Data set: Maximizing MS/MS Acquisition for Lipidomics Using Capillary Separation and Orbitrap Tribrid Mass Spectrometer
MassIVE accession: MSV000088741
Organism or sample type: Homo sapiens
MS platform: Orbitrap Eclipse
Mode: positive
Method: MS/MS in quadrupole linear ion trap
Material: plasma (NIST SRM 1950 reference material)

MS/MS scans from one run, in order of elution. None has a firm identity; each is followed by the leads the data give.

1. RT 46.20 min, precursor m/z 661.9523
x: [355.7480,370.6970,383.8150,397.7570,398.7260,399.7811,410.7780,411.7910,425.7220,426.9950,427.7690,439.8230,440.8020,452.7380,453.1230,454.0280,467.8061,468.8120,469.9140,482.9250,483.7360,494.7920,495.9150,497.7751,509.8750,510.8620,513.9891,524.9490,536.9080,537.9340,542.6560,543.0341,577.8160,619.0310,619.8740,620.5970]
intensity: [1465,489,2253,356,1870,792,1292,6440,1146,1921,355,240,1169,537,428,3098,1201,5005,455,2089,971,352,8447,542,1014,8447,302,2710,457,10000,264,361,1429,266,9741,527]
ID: Likely inorganic or metal-containing ion. Confidence 0.65.

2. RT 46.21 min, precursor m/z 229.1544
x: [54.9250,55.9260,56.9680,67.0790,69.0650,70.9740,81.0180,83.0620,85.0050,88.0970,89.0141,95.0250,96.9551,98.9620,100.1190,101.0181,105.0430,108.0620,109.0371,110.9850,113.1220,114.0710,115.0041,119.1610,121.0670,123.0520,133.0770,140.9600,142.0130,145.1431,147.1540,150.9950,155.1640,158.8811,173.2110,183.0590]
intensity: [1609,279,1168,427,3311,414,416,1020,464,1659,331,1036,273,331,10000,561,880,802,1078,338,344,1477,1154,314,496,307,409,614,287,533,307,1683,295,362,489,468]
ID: Ion formula probably C11H21N2O3+. A better scan would help confirm this. Much of the strong signal is not assigned to this ion.

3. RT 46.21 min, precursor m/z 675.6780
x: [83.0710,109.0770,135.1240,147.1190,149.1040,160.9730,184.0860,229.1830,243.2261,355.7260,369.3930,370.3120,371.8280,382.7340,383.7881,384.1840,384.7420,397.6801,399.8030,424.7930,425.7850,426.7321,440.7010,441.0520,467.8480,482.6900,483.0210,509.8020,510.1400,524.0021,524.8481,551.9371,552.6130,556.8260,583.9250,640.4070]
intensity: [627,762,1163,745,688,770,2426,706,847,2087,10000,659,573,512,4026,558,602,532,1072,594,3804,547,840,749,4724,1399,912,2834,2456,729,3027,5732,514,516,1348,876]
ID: Likely inorganic or metal-containing ion. A better scan would help confirm this. Confidence 0.78.

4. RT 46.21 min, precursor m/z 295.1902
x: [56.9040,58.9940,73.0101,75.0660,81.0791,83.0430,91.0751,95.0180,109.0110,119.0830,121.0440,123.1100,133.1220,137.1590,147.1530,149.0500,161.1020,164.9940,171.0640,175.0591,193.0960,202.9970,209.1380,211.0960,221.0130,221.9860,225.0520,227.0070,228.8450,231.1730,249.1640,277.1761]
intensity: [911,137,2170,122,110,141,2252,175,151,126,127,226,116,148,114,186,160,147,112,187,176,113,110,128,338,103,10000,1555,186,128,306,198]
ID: Likely siloxane background ion. A better scan would help confirm this. Confidence 0.93.

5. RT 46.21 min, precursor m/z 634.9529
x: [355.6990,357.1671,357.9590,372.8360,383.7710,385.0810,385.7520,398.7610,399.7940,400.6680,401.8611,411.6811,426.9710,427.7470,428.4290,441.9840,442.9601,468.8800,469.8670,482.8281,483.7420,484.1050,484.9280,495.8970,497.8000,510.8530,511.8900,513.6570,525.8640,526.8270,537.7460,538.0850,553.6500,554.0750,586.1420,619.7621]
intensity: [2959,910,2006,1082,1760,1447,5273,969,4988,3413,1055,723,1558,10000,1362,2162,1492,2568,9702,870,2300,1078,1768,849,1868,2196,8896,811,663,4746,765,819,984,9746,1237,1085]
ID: Likely inorganic or metal-containing ion. Confidence 0.65.

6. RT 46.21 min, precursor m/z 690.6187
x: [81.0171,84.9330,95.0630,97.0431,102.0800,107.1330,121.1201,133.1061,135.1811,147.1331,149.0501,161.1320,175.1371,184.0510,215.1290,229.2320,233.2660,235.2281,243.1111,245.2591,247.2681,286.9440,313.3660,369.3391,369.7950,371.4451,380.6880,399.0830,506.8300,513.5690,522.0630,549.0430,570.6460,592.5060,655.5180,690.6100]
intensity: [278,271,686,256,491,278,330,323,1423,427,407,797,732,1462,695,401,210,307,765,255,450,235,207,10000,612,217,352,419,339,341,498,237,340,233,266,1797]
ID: Ion formula probably C47H80NO2+. Confidence 0.57.
Peaks: 161.1320 C12H17+; 184.0510 C12H8O2+•; 369.3391 C26H43N+•; 690.6100 C47H80NO2+ (precursor)

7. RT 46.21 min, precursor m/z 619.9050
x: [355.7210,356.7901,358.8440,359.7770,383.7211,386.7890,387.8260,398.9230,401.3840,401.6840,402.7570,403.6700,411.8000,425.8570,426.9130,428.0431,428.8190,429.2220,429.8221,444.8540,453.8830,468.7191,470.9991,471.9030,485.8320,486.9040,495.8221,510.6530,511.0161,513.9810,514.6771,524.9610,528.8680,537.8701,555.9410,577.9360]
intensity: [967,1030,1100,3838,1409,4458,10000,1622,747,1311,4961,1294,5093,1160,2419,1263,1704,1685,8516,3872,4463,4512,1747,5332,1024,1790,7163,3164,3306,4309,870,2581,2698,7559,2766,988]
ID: Likely inorganic or metal-containing ion. Confidence 0.65.

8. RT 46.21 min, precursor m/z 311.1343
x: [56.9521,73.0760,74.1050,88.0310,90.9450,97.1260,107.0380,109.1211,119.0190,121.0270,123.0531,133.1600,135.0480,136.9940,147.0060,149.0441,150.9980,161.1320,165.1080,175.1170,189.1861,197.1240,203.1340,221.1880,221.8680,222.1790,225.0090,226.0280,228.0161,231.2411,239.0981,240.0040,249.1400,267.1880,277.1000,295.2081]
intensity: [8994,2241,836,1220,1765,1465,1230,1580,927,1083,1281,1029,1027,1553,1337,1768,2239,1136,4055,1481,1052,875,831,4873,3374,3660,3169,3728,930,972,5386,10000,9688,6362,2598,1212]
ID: Likely siloxane background ion. A better scan would help confirm this. Confidence 0.93.

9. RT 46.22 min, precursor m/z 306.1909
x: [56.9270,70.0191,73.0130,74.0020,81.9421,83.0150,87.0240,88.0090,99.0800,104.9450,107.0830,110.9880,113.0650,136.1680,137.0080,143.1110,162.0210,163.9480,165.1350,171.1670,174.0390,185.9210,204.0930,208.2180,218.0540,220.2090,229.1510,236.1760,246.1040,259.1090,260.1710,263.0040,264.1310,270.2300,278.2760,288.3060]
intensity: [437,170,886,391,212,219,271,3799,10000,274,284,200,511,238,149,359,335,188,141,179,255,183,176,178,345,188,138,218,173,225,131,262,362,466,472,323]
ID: Ion formula probably C14H28NO6+. Confidence 0.57.
Peaks: 99.0800 C6H11O+

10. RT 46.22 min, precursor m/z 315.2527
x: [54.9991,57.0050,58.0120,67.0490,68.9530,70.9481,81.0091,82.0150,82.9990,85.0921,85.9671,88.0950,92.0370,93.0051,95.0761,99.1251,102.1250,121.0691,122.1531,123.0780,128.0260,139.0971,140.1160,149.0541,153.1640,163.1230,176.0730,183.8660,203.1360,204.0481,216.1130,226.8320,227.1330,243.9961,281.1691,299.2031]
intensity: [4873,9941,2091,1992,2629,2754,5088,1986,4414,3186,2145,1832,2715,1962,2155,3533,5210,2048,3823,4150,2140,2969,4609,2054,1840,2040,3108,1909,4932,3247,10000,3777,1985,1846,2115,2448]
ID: Ion formula probably C18H35O4+. A better scan would help confirm this. Much of the strong signal is not assigned to this ion.

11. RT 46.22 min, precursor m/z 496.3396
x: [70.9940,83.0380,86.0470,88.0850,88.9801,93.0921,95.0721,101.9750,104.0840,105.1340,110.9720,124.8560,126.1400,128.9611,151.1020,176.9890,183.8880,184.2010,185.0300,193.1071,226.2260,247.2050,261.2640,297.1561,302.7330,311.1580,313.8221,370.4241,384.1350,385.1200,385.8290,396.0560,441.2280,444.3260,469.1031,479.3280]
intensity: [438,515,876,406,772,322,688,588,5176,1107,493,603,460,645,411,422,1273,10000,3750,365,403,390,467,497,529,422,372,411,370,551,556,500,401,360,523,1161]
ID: Ion formula probably C24H51NO7P+. A better scan would help confirm this. Much of the strong signal is not assigned to this ion.

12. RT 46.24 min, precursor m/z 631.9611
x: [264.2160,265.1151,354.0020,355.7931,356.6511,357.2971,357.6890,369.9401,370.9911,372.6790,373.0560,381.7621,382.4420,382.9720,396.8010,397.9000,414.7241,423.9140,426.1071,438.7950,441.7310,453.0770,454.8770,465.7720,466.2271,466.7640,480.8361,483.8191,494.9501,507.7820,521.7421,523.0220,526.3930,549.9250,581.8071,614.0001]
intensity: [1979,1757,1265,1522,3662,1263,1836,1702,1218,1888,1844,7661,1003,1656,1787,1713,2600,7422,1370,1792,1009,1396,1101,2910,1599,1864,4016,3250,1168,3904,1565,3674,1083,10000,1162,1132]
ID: Likely inorganic or metal-containing ion. Confidence 0.65.

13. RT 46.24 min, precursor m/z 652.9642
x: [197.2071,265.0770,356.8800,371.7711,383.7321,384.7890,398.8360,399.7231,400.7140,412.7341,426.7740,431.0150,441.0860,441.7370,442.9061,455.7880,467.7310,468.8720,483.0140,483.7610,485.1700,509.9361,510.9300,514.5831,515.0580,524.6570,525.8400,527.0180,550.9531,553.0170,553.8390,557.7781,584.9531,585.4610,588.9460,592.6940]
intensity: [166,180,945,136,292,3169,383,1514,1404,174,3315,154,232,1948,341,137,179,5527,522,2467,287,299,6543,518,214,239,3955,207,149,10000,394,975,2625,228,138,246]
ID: Likely inorganic or metal-containing ion. Confidence 0.65.

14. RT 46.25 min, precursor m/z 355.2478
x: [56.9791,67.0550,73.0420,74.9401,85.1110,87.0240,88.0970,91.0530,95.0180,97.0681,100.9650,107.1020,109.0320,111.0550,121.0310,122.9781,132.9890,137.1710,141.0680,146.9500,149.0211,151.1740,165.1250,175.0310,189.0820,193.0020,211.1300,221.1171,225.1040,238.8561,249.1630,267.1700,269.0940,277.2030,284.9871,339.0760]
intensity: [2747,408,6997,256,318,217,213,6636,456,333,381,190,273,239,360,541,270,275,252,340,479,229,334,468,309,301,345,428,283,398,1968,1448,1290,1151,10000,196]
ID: Likely siloxane background ion. A better scan would help confirm this. Confidence 0.93.

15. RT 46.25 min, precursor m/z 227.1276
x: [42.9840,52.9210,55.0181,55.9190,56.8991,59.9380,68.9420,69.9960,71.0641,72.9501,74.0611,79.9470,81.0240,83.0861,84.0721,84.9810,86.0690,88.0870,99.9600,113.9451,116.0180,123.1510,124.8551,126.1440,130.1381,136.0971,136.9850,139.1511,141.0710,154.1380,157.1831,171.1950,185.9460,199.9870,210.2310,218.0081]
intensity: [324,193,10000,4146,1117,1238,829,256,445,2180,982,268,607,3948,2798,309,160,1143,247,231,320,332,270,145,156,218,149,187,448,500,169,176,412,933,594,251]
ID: Ion formula probably C12H19O4+. Confidence 0.82.
Peaks: 55.0181 C3H3O+; 83.0861 C6H11+
